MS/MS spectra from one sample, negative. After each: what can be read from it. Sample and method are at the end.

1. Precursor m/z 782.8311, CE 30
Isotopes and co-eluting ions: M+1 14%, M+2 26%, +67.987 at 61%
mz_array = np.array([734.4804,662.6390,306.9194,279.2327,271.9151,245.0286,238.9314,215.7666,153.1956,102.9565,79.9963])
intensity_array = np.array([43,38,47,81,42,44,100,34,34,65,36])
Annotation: Likely salt cluster ion: C11H11O22ClNa11-. A better scan would help confirm this. (p = 0.90). It comes off at 14.0 min.

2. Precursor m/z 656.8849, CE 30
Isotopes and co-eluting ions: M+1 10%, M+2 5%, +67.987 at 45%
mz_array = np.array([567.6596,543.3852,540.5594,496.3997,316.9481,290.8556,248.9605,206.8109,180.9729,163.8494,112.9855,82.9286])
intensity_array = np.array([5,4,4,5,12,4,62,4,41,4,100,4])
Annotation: Likely inorganic or metal-containing ion. (p = 0.80). It comes off at 14.0 min.

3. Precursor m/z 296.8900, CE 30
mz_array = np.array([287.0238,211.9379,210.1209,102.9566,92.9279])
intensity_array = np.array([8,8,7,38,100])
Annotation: Likely inorganic or metal-containing ion. (p = 0.65) The spectrum may be mixed. It comes off at 14.0 min.

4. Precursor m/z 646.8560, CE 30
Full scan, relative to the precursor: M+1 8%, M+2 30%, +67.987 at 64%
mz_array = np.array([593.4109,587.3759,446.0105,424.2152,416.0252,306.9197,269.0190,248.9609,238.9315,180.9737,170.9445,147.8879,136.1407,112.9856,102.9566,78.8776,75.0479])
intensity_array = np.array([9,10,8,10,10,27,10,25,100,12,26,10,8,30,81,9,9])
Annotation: Likely inorganic or metal-containing ion. (p = 0.80). It comes off at 14.0 min.

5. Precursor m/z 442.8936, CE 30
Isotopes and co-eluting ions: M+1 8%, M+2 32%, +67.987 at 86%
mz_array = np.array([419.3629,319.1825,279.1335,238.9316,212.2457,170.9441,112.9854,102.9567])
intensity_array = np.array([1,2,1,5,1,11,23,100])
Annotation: Likely inorganic or metal-containing ion. (p = 0.80). It comes off at 14.0 min.

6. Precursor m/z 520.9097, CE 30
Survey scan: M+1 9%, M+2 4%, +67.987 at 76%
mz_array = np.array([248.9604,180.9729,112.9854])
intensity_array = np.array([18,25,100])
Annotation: Likely inorganic or metal-containing ion. (p = 0.80). It comes off at 14.0 min.

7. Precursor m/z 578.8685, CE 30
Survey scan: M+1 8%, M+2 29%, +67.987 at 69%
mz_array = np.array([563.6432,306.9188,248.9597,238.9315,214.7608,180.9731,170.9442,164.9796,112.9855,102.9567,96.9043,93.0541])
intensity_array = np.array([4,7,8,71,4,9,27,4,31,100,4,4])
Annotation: Likely inorganic or metal-containing ion. (p = 0.80). It comes off at 14.0 min.

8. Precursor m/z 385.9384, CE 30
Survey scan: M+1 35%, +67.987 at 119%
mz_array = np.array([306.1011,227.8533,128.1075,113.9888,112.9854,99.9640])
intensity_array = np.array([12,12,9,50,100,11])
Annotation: Likely inorganic or metal-containing ion. A better scan would help confirm this. (p = 0.78). It comes off at 14.0 min.

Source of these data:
Source: Helicoverpa armigera
Instrument: Thermo Fusion Tribrid Orbitrap
Sample metadata: treatment: artificial diet with rCanPI-7 protease inhibitor; method: negative mode; time: late response (48 h); medium: artificial diet; material: whole larvae; sample source: Late
Study: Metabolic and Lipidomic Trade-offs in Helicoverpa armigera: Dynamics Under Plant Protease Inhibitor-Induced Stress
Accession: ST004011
